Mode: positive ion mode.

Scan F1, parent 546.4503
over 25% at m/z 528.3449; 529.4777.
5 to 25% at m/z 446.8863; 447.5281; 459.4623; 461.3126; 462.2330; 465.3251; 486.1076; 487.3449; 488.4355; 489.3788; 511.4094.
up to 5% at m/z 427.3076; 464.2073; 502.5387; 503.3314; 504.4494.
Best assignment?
Tentative composition C34H60NO4+. A better scan would help confirm this. Some main peaks are unassigned, so the spectrum may be mixed. Retention 5163 s.

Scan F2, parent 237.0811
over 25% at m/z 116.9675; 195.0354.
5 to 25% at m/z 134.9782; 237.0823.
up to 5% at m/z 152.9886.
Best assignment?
Reads as calcium adduct ion (CaC8H21O3S+). (p = 0.93). Retention 3140 s.

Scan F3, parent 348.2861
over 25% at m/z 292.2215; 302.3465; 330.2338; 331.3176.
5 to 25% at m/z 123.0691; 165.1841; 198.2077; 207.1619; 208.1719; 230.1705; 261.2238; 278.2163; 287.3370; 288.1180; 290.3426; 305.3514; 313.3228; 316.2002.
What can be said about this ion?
Tentative composition C20H39NNaO2+. Another ion of the same compound would help confirm this. Retention 1117 s.

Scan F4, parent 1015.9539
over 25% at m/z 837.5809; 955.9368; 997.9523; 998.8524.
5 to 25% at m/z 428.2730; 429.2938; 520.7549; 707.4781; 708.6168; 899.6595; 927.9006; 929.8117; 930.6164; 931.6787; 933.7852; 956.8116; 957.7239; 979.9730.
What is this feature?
Tentative composition C66H127O6+. Retention 3837 s.

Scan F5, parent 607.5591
over 25% at m/z 607.5621 [C39H75O4+ precursor].
5 to 25% at m/z 95.0848 [C7H11+]; 97.1005 [C7H13+]; 109.1006 [C8H13+]; 111.1162 [C8H15+]; 123.1162 [C9H15+]; 267.2675 [C18H35O+].
up to 5% at m/z 121.1006 [C9H13+]; 125.1316 [C9H17+]; 135.1163 [C10H15+]; 137.1320 [C10H17+]; 151.1475 [C11H19+]; 239.2360 [C16H31O+]; 265.2517 [C18H33O+]; 266.2549; 268.2710; 300.3257; 356.3860.
Which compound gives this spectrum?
The ion is C39H75O4+. Likely class: Glycerolipids. (p = 1.00). Retention 4365 s.

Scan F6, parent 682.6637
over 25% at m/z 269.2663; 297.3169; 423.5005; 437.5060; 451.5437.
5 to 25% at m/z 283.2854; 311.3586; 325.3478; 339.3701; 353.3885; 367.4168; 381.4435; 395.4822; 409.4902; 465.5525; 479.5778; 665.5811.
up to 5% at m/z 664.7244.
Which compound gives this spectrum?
The ion is C43H88NO4+. A better scan would help confirm this. Retention 4240 s.

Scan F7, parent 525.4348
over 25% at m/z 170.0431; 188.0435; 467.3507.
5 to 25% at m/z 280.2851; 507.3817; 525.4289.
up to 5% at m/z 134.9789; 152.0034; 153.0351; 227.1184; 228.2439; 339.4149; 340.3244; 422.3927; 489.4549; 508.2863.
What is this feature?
Tentative composition C32H58N2NaO2+. Another ion of the same compound would help confirm this. Some main peaks are unassigned, so the spectrum may be mixed. Retention 1055 s.

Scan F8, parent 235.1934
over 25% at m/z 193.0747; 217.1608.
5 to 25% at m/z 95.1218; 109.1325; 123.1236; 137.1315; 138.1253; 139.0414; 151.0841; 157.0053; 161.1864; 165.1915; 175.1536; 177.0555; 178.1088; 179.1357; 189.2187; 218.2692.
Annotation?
Unassigned. Retention 1493 s.

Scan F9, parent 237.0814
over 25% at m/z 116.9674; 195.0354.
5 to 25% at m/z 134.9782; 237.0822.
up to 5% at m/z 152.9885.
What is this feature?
Reads as calcium adduct ion (CaC8H21O3S+). (p = 0.93). Retention 3672 s.

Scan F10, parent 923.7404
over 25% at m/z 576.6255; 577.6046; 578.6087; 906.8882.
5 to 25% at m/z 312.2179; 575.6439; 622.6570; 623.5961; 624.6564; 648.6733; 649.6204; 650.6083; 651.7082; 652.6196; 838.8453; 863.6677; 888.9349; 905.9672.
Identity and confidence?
Tentative composition C57H104KO6+. Retention 4176 s.

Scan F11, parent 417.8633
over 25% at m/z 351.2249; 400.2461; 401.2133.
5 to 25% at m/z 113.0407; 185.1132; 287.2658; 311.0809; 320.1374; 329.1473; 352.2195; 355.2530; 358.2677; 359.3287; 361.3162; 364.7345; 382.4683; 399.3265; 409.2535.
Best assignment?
Likely inorganic or metal-containing ion. A better scan would help confirm this. (p = 0.77). Retention 225 s.

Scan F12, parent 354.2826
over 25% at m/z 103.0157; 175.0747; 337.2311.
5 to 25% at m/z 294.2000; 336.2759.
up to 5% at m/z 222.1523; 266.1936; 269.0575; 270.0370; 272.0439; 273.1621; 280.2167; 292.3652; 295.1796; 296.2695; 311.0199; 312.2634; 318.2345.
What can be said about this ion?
No annotation. Retention 5217 s.

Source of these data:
Sample origin: Homo sapiens
Instrument: LTQ Orbitrap Velos
Time: 7 hours
Material: Calu-3 2B4 cells
Treatment: MERS-CoV expressing RFP infection
Method: lipidomics, positive mode
Dataset: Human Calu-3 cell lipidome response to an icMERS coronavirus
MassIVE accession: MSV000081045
